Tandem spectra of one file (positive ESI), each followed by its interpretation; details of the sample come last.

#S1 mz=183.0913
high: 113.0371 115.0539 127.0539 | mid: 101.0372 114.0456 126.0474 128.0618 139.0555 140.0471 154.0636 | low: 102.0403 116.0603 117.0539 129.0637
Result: Ion C12H11N2+, likely [M+H]+ of C12H10N2; structure open. tR 921 s.
Fragment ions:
- 114.0456 = C9H6+•
- 115.0539 = C9H7+ (C3H4N2 lost)
- 127.0539 = C10H7+ (C2H4N2 lost)
- 128.0618 = C10H8+•
- 154.0636 = C11H8N+ (CH3N lost)
Possible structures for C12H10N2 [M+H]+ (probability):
- Harman, Cc1nccc2c1[nH]c1ccccc12: 45%
- none of these: 55%

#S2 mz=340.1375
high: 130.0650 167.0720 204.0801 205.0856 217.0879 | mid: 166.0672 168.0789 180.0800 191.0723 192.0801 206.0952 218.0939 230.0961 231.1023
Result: Reads as calcium adduct ion (CaC14H26N3O2S+). tR 927 s.

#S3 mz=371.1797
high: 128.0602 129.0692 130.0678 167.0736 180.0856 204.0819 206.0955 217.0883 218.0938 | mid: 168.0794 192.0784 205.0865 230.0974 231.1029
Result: By mass alone: 129.0692 C10H9+. tR 942 s.

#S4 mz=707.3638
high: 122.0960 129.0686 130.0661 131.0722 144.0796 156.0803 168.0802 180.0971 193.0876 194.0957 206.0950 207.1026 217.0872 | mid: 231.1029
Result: Tentatively Theionbrunonine A, CC=C1CN(C)C2Cc3c([nH]c4ccccc34)C(SC3CC4C(=CC)CN(C)C(Cc5c3[nH]c3ccccc53)C4C(=O)OC)CC1C2C(=O)OC (C42H50N4O4S, [M+H]+). tR 945 s.
Fragment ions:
- 122.0960 = C8H12N+
- 129.0686 = C10H9+
- 131.0722 = C9H9N+•
- 144.0796 = C10H10N+
- 156.0803 = C11H10N+
- 180.0971 = C5H14N3O4+
Possible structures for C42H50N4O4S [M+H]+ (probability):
- Theionbrunonine A, CC=C1CN(C)C2Cc3c([nH]c4ccccc34)C(SC3CC4C(=CC)CN(C)C(Cc5c3[nH]c3ccccc53)C4C(=O)OC)CC1C2C(=O)OC: 53%
- none of these: 47%

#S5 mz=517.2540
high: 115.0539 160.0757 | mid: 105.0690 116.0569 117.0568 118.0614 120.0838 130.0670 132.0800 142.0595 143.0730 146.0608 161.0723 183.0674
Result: By mass alone: 132.0800 C9H10N+, 115.0539 C9H7+, 105.0690 C8H9+. tR 968 s.

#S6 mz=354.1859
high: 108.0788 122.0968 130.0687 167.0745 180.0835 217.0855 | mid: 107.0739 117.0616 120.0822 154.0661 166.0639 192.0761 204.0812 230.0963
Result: Unknown. tR 972 s.

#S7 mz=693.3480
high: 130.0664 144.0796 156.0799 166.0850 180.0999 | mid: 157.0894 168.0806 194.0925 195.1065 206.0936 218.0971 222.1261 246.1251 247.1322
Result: [M+H]+ of C41H48N4O4S; a weak lead is CC=C1CNC2Cc3c([nH]c4ccccc34)C(SC3CC4C(=CC)CN(C)C(Cc5c3[nH]c3ccccc53)C4C(=O)OC)CC1C2C(=O)OC or something close to it. tR 991 s.
Fragment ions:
- 144.0796 = C10H10N+
- 156.0799 = C11H10N+
- 166.0850 = C9H12NO2+
- 168.0806 = C12H10N+
- 180.0999 = C8H12N4O+•
- 194.0925 = C9H12N3O2+
- 195.1065 = C11H17NS+•
- 206.0936 = C12H14O3+•
- 246.1251 = C15H18O3+•
- 247.1322 = C15H19O3+

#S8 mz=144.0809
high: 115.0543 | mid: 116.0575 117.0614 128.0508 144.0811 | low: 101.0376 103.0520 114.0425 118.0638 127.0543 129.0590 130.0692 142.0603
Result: Ion formula C10H10N+; adduct and structure open. A better scan would help confirm this. tR 997 s.
Fragment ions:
- 101.0376 = C8H5+ (C2H5N lost)
- 115.0543 = C9H7+ (CH3N lost)
- 127.0543 = C10H7+ (NH3 lost)
- 144.0811 = precursor

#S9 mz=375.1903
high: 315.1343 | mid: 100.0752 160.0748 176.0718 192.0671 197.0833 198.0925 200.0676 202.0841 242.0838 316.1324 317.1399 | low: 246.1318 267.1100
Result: By mass alone: 100.0752 C5H10NO+. tR 1012 s.

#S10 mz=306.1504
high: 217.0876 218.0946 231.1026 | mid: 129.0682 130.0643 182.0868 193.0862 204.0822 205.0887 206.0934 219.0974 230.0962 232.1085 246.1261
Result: By mass alone: 130.0643 C9H8N+. Often a marker: 130.0643 (indole methylene); isomers are possible. tR 1013 s.

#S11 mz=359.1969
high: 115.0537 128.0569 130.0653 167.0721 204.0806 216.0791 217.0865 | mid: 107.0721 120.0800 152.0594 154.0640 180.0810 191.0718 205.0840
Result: Reads as calcium adduct ion (CaC16H33NO5+). tR 1018 s.

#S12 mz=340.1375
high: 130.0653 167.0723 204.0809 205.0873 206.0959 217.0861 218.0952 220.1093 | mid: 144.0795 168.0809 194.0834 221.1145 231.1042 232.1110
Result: Reads as calcium adduct ion (CaC14H26N3O2S+). tR 1018 s.

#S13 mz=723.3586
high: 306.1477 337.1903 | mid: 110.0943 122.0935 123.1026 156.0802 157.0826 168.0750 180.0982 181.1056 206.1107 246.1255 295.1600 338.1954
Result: Ion C42H51N4O5S+, likely [M+H]+ of C42H50N4O5S; structure open. Likely class: Vobasan alkaloids. tR 1023 s.
Fragment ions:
- 156.0802 = C11H10N+
- 181.1056 = C7H17O5+
- 206.1107 = C13H18S+•
- 246.1255 = C10H20N3O2S+
- 295.1600 = C16H25NO2S+•
Possible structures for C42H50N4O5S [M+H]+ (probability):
- theionbrunonine C, CC=C1CN(C)C2Cc3c([nH]c4ccccc34)C(SC3CC4C(=CC)C[N+](C)([O-])C(Cc5c3[nH]c3ccccc53)C4C(=O)OC)CC1C2C(=O)OC: 30%
- CC=C1CN(C)C2Cc3c([nH]c4ccccc34)C(S(=O)C3CC4C(=CC)CN(C)C(Cc5c3[nH]c3ccccc53)C4C(=O)OC)CC1C2C(=O)OC (in silico): 4%
- none of these: 66%

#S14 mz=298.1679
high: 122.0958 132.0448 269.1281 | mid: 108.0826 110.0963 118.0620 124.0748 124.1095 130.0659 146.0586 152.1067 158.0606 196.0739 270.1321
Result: By mass alone: 152.1067 C9H14NO+, 124.0748 C7H10NO+, 122.0958 C8H12N+, 110.0963 C7H12N+. tR 1027 s.

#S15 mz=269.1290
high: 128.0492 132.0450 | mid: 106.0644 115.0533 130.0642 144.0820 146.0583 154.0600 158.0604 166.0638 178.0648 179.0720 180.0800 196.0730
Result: Mass differences fit C3H9NO2 to 178.0648. By mass alone: 130.0642 C9H8N+, 128.0492 C9H6N+, 115.0533 C9H7+, 106.0644 C7H8N+. Often a marker: 130.0642 (indole methylene); isomers are possible. tR 1028 s.

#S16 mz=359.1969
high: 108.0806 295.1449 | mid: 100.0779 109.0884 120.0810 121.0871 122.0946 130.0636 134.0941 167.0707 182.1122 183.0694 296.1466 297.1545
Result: Ion formula probably C20H27N2O4+. tR 1043 s.

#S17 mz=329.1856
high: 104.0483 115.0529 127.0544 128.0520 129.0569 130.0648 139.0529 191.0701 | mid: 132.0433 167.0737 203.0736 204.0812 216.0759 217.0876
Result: Ion C19H25N2O3+, likely [M+H]+ of C19H24N2O3; structure open. A better scan would help confirm this. tR 1048 s.
Fragment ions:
- 104.0483 = C7H6N+
- 115.0529 = C9H7+
- 127.0544 = C10H7+
- 129.0569 = C9H7N+•
- 130.0648 = C9H8N+ (C10H17NO3 lost)
- 132.0433 = C8H6NO+ (C11H19NO2 lost)
- 139.0529 = C11H7+ (C8H18N2O3 lost)
- 191.0701 = C11H11O3+ (C8H14N2 lost)
- 217.0876 = C16H11N+•

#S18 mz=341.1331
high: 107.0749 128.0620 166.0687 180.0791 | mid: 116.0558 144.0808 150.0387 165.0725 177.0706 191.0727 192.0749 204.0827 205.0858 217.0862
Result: By mass alone: 144.0808 C10H10N+. tR 1049 s.

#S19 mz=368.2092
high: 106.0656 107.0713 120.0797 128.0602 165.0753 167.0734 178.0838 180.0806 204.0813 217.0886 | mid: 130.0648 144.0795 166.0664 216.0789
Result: By mass alone: 165.0753 C6H13O5+, 130.0648 C9H8N+. Often a marker: 130.0648 (indole methylene); isomers are possible. tR 1053 s.

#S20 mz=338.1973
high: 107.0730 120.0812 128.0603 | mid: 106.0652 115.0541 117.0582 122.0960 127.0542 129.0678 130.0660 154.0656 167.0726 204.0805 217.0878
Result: By mass alone: 127.0542 C10H7+, 122.0960 C8H12N+, 115.0541 C9H7+, 106.0652 C7H8N+. tR 1078 s.

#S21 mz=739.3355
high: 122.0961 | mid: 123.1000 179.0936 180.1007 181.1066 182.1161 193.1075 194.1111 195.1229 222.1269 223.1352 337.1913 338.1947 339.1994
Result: By mass alone: 122.0961 C8H12N+. tR 1083 s.

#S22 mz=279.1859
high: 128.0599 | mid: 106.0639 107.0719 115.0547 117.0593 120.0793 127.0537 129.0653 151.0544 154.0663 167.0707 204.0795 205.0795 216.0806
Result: Ion formula C19H23N2+; adduct and structure open. A better scan would help confirm this. tR 1090 s.

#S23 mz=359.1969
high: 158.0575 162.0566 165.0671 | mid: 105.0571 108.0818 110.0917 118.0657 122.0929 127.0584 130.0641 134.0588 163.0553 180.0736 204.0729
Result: Ion formula probably C20H27N2O4+. Much of the strong signal is not assigned to this ion. tR 1114 s.

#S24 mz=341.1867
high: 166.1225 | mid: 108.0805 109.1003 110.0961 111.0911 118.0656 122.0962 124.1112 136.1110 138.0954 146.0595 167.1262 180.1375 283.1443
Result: Ion C20H25N2O3+, likely [M+H]+ of C20H24N2O3; structure open. A better scan would help confirm this. tR 1115 s.
Fragment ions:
- 108.0805 = C7H10N+
- 109.1003 = C8H13+
- 110.0961 = C7H12N+
- 111.0911 = C6H11N2+
- 118.0656 = C8H8N+
- 122.0962 = C8H12N+
- 124.1112 = C8H14N+
- 136.1110 = C9H14N+
- 146.0595 = C9H8NO+ (C11H17NO2 lost)
- 166.1225 = C10H16NO+ (C10H9NO2 lost)
- 180.1375 = C11H18NO+ (C9H7NO2 lost)

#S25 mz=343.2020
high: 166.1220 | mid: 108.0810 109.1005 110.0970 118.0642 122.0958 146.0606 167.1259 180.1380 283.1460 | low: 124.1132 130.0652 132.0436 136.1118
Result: Ion C20H27N2O3+, likely [M+H]+ of C20H26N2O3; structure open. tR 1118 s.
Fragment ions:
- 108.0810 = C7H10N+
- 109.1005 = C8H13+
- 110.0970 = C7H12N+
- 118.0642 = C8H8N+
- 122.0958 = C8H12N+
- 130.0652 = C9H8N+
- 132.0436 = C8H6NO+
- 136.1118 = C9H14N+
- 166.1220 = C10H16NO+ (C10H11NO2 lost)
- 180.1380 = C11H18NO+ (C9H9NO2 lost)

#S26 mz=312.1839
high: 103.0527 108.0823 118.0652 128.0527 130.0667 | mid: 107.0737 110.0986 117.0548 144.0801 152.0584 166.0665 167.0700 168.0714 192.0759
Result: By mass alone: 118.0652 C8H8N+. tR 1125 s.

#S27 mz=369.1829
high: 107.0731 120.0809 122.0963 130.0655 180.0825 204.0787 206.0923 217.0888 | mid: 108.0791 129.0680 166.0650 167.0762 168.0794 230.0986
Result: By mass alone: 166.0650 C12H8N+, 122.0963 C8H12N+, 120.0809 C8H10N+. Often a marker: 120.0809 (phenylalanine immonium); isomers are possible. tR 1129 s.

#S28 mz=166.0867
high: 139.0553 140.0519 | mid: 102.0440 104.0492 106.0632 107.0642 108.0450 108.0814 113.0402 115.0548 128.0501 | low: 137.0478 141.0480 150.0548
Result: Ion formula C9H12NO2+; adduct and structure open. A better scan would help confirm this. Much of the strong signal is not assigned to this ion. tR 1145 s.

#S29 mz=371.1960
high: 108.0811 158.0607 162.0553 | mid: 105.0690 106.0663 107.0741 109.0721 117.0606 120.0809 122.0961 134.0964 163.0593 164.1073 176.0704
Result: Ion C21H27N2O4+, likely [M+H]+ of C21H26N2O4; structure open. A better scan would help confirm this. tR 1148 s.
Fragment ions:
- 105.0690 = C8H9+
- 108.0811 = C7H10N+
- 120.0809 = C8H10N+
- 122.0961 = C8H12N+
- 134.0964 = C9H12N+
- 162.0553 = C9H8NO2+
- 164.1073 = C10H14NO+
- 176.0704 = C10H10NO2+ (C11H17NO2 lost)

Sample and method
Sample origin: Mostuea brunonis
Mass spectrometer: Agilent 6530 QTOF
Study design: Alkaloid extract of Mostuea brunonis stems was profiled by LC-MS to characterize its alkaloids, including sarpagane-type.
Preparation in this study: Stem alkaloid extract analysed on an Agilent 6530 QTOF.
Material: stem
Method: Agilent 6530 QTOF
Extract: alkaloid extract
Title: Mostuea brunonis stem alkaloid extract
